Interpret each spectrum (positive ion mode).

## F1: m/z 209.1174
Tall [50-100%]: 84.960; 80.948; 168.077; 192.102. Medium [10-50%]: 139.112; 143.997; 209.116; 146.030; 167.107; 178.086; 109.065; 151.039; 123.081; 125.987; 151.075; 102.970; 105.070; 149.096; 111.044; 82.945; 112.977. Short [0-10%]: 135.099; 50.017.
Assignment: Ion formula probably C12H17O3+. Much of the strong signal is not assigned to this ion. Observed at 3.6 min.

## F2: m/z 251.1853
Tall [50-100%]: 59.050 [C3H7O+]. Medium [10-50%]: 117.091 [C6H13O2+]. Short [0-10%]: 57.034 [C3H5O+]; 91.890; 193.886; 111.038; 59.896.
Assignment: [M+H]+ of C12H26O5; best candidate, uncertain: Tetrapropylene glycol, CC(O)COC(C)COC(C)COC(C)CO. Likely class: Organooxygen compounds. (p = 0.52). Observed at 3.6 min.
Possible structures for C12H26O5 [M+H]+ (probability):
Tetrapropylene glycol, CC(O)COC(C)COC(C)COC(C)CO: 52%
CC(O)COCC(C)OC(C)COCC(C)O: 7%
1-[2-[2-(2-hydroxypropoxy)propoxy]propoxy]propan-2-ol, CC(O)COCC(C)OCC(C)OCC(C)O: 6%
3-[3-[3-(3-hydroxypropoxy)propoxy]propoxy]propan-1-ol, OCCCOCCCOCCCOCCCO: 4%
something else: 31%

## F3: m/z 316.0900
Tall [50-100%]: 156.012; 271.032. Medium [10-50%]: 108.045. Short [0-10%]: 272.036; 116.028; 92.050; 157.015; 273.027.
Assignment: Losses from the precursor: C2H7N to 271.032. Small ions: 108.045 C6H6NO+, 92.050 C6H6N+. Observed at 3.6 min.

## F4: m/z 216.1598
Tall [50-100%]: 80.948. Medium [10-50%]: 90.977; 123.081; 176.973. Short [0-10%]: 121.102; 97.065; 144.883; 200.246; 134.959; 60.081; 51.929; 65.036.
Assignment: Ion formula probably C11H22NO3+. Much of the strong signal is not assigned to this ion. Observed at 3.6 min.

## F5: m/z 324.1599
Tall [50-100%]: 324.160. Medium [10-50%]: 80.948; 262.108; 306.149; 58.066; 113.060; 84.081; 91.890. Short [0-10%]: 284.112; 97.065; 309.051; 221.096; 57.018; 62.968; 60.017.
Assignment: Ion formula probably C20H22NO3+. Observed at 3.7 min.

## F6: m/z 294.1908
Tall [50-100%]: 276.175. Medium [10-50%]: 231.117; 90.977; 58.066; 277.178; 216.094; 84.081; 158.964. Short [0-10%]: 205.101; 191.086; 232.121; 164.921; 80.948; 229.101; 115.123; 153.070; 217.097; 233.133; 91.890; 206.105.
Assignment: Small ions: 84.081 C5H10N+, 58.066 C3H8N+. Observed at 3.8 min.

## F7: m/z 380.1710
Tall [50-100%]: 206.118 [C12H16NO2+]. Medium [10-50%]: 207.121; 191.095 [C11H13NO2+•]. Short [0-10%]: 320.150 [C17H22NO5+ loss of C2H4O2]; 338.160 [C17H24NO6+ loss of C2H2O]; 292.119 [C15H18NO5+ loss of C4H8O2]; 222.113; 380.171 [precursor]; 234.113; 175.100.
Assignment: Ion C19H26NO7+, likely [M+H]+ of C19H25NO7; structure open. (p = 0.76). Observed at 3.8 min.

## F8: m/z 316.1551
Tall [50-100%]: 316.154 [precursor]. Medium [10-50%]: 288.123 [C16H18NO4+ loss of C2H4]; 270.112 [C16H16NO3+ loss of C2H6O]; 64.978. Short [0-10%]: 90.977; 185.928; 107.086 [C8H11+]; 121.040; 89.023 [C3H5O3+]; 113.939; 77.070.
Assignment: Ion formula probably C18H22NO4+. (p = 0.76). Observed at 3.8 min.
Possible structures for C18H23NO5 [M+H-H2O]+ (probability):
CCOC(=O)C1=C(C)NC(C)=C(C(=O)OCC)C1c1ccc(C)o1: 13%
something else: 87%

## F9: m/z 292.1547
Tall [50-100%]: 292.155 [precursor]. Medium [10-50%]: 228.102 [C14H14NO2+ loss of C2H8O2]; 276.175. Short [0-10%]: 200.108 [C13H14NO+ loss of C3H8O3]; 160.061 [C6H10NO4+]; 90.977; 99.081 [C6H11O+]; 231.117; 164.921; 264.123 [C14H18NO4+ loss of C2H4]; 274.145 [C16H20NO3+ loss of H2O]; 224.010; 256.234; 257.953; 58.066 [C3H8N+]; 108.901; 87.044 [C4H7O2+]; 243.790; 68.954; 140.860; 132.066 [C5H10NO3+]; 69.034 [C4H5O+]; 238.916; 69.070 [C5H9+]; 55.061.
Assignment: Ion formula probably C16H22NO4+. (p = 0.87). Observed at 3.9 min.

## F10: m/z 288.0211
Tall [50-100%]: 156.012 [C6H6NO2S+]. Medium [10-50%]: 108.045 [C6H6NO+]; 158.007; 157.015; 92.050 [C6H6N+]. Short [0-10%]: 109.048; 90.977; 132.014; 68.050 [C4H6N+]; 288.021 [precursor]; 110.060 [C6H8NO+]; 159.011.
Assignment: [M+H]+ of C10H10ClN3O3S; best candidate, uncertain: Cc1onc(NS(=O)(=O)c2ccc(N)cc2)c1Cl. (p = 0.67). Observed at 3.9 min.
Possible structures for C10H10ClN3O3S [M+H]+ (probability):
Cc1onc(NS(=O)(=O)c2ccc(N)cc2)c1Cl: 67%
something else: 33%

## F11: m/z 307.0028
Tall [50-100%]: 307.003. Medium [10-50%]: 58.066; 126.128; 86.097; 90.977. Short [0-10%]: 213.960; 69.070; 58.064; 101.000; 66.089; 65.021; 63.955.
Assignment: Ion formula C10H9ClN4NaO2S+; adduct and structure open. This ion alone may not settle the call. Observed at 3.9 min.

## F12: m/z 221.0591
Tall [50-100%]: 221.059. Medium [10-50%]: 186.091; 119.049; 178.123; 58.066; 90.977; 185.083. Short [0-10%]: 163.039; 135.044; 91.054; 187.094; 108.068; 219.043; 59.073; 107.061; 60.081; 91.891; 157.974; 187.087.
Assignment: Ion formula C10H10ClN4+; adduct and structure open. This scan alone may not settle the call. Observed at 3.9 min.

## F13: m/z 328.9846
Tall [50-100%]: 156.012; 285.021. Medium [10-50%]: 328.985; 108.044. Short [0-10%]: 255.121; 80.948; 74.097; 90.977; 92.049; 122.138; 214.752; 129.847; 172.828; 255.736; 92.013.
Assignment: Small ions: 108.044 C6H6NO+, 74.097 C4H12N+. Observed at 3.9 min.

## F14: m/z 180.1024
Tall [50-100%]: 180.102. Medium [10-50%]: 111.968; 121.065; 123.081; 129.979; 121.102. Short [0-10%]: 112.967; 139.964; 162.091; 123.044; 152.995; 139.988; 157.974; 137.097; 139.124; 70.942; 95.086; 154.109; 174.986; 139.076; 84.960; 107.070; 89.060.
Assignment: Ion C10H14NO2+, likely [M+H]+ of C10H13NO2; structure open. Observed at 4.0 min.

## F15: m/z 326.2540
Tall [50-100%]: 59.050 [C3H7O+]. Medium [10-50%]: 117.091 [C6H13O2+]; 309.228 [C15H33O6+ loss of NH3]; 123.042; 175.133 [C9H19O3+]. Short [0-10%]: 80.948; 74.011; 97.065 [C6H9O+]; 175.790; 303.920; 151.880; 66.887.
Assignment: [M+NH4]+ of C15H32O6; best candidate, uncertain: PPG (5), CC(O)COC(C)COC(C)COC(C)COC(C)CO. Likely class: Organooxygen compounds. (p = 0.68). Observed at 4.0 min.
Possible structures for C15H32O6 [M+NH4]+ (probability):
PPG (5), CC(O)COC(C)COC(C)COC(C)COC(C)CO: 68%
OCCCOCCCOCCCOCCCOCCCO: 9%
CC(O)COCC(C)OC(C)COCC(C)OC(C)CO: 3%
something else: 20%

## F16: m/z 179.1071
Tall [50-100%]: 137.097 [C9H13O+ loss of C2H2O]; 121.065 [C8H9O+ loss of C3H6O]; 111.969; 119.049 [C8H7O+ loss of C3H8O]; 179.107 [precursor]. Medium [10-50%]: 162.091; 129.979; 91.054 [C7H7+ loss of C4H8O2]; 89.060; 58.066; 105.070 [C8H9+ loss of C3H6O2]; 157.974; 135.117 [C10H15+ loss of CO2]; 156.921; 108.066; 143.088; 123.081 [C8H11O+ loss of C3H4O]; 120.053; 117.974; 116.047; 58.947.
Assignment: Ion C11H15O2+, likely [M+H]+ of C11H14O2; structure open. (p = 0.81). Observed at 4.0 min.
Possible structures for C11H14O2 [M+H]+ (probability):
Pestalafuranone F, CC=CC1=C(C=CCC)COC1=O: 19%
4-(4-Methoxyphenyl)-2-butanone, COc1ccc(CCC(C)=O)cc1: 12%
2-but-3-enyl-4-[(E)-prop-1-enyl]-2H-furan-5-one, C=CCCC1C=C(C=CC)C(=O)O1 (in silico): 3%
something else: 66%

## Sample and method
MS platform: Q Exactive
Sample metadata: run type: pooled QC
Study: Nicotine Feeding Response Metabolomics
